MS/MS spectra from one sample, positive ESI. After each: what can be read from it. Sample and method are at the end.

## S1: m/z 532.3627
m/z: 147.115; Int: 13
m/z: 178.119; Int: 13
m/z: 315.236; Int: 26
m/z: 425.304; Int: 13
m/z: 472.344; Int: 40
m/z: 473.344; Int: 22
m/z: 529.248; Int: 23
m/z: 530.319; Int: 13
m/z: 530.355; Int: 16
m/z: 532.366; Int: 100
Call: Small ions: 147.115 C11H15+. No confident formula. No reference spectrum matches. Elutes at 4.7 min.

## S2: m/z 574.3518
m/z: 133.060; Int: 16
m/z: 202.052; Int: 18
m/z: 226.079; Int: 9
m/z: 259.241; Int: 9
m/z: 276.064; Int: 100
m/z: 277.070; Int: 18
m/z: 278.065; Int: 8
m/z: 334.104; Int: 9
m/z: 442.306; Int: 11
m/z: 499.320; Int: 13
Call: Mass differences fit C2H5NO2 to 499.320, C5H8O4 to 442.306. No confident formula. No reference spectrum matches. Elutes at 6.8 min.

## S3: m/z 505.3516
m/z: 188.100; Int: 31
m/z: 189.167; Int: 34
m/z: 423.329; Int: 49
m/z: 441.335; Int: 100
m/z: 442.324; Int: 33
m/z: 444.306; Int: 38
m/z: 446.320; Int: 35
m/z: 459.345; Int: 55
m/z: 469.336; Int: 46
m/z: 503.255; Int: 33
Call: Composition C30H49O6+; not identified further. Elutes at 3.7 min.

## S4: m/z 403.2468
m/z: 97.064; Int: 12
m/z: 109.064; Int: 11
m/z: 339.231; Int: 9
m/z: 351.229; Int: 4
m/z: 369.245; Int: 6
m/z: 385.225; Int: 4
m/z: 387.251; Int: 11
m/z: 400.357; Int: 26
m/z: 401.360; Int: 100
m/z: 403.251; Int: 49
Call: Best ion formula, uncertain: C24H35O5+. Some main peaks are unassigned, so the spectrum may be mixed. Elutes at 4.8 min.

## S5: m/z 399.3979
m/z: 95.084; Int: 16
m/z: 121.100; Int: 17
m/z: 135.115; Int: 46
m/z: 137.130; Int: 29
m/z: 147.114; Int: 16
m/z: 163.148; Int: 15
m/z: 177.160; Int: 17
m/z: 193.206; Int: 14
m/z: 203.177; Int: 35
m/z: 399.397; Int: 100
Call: Best ion formula, uncertain: C29H51+. Elutes at 10.5 min.

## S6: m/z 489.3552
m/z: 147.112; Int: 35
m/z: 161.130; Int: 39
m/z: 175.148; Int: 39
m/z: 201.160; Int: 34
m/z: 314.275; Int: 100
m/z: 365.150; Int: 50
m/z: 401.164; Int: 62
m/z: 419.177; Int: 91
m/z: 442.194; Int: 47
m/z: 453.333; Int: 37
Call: Best ion formula, uncertain: C30H49O5+. Some main peaks are unassigned, so the spectrum may be mixed. Elutes at 5.5 min.

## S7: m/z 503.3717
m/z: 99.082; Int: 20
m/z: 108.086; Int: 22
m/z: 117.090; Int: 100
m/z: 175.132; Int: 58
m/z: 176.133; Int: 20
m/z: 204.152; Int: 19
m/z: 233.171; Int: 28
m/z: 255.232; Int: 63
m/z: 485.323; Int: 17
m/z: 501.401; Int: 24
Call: Best ion formula, uncertain: C31H51O5+. Elutes at 6.7 min.

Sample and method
Source: Homo sapiens
Acquired on: maXis impact HD
Study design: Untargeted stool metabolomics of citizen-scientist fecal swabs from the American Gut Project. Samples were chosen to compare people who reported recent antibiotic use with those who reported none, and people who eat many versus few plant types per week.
Extract: 90% ethanol-water
Material: stool (fecal swab)
Method: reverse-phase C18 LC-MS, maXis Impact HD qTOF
Study: American Gut Phase 1 - Metabolomics
Keywords: human, stool, fecal, metabolome
